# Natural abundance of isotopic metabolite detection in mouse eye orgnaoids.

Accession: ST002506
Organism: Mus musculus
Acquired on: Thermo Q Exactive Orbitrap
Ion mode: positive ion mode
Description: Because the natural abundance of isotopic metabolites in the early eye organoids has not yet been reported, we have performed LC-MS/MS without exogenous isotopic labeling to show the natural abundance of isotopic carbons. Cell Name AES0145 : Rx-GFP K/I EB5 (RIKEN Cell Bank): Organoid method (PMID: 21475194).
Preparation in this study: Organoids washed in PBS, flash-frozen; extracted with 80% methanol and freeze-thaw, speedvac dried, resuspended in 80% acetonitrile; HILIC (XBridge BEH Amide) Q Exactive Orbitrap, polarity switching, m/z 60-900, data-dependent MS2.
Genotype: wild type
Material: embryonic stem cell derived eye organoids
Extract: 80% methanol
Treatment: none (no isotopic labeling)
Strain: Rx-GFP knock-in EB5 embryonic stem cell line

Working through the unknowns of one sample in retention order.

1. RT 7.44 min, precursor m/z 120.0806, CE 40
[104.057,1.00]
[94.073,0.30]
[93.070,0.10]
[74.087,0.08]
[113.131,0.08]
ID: The ion is C8H10N+. A better scan would help confirm this. Some main peaks are unassigned, so the spectrum may be mixed.

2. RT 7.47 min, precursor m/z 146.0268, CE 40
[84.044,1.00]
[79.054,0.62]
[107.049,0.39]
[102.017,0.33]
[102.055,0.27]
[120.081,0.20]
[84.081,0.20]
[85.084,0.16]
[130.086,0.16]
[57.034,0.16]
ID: Ion formula probably C5H8NO2S+. Some main peaks are unassigned, so the spectrum may be mixed. The spectrum may be mixed.

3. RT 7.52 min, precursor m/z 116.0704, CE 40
[70.065,1.00] (C4H8N+ loss of CH2O2)
[116.071,0.23] (precursor)
ID: Likely formula C5H9NO2 ([M+H]+, ion C5H10NO2+). A better scan would help confirm this.

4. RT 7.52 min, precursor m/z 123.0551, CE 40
[123.055,1.00] (precursor)
[80.049,0.10] (C5H6N+ loss of HNCO)
[78.034,0.01] (C5H4N+ loss of CH3NO)
[96.044,0.01] (C5H6NO+ loss of HCN)
[106.029,0.01] (C6H4NO+ loss of NH3)
[92.054,0.01]
ID: Likely Nicotinamide, NC(=O)c1cccnc1 or a close isomer (C6H6N2O, [M+H]+).
Chance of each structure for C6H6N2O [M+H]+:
- Nicotinamide, NC(=O)c1cccnc1: 45%
- not listed: 55%

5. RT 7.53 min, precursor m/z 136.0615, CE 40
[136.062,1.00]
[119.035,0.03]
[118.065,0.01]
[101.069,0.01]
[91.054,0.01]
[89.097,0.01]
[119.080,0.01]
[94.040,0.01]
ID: The ion is C5H6N5+.

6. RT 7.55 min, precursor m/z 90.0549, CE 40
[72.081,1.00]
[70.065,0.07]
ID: The ion is C3H8NO2+. A better scan would help confirm this. Some main peaks are unassigned, so the spectrum may be mixed.

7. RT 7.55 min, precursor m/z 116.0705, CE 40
[72.081,1.00] (C4H10N+ loss of CO2)
[55.055,0.08] (C4H7+ loss of CH3NO2)
[77.070,0.07]
ID: Likely formula C5H9NO2 ([M+H]+, ion C5H10NO2+).

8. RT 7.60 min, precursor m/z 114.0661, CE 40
[114.066,1.00] (precursor)
[86.071,0.17] (C3H8N3+ loss of CO)
[58.065,0.02] (C3H8N+ loss of CN2O)
ID: The ion is C4H8N3O+. A better scan would help confirm this.
Chance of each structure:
- Creatine, CN(CC(=O)O)C(=N)N as [M+H-H2O]+: 30%
- Creatinine, CN1CC(=O)NC1=N as [M+H]+: 9%
- 3-methylidene-1,2,4-triazinan-5-one, C=C1NNCC(=O)N1 as [M+H]+: 5%
- not listed: 56%
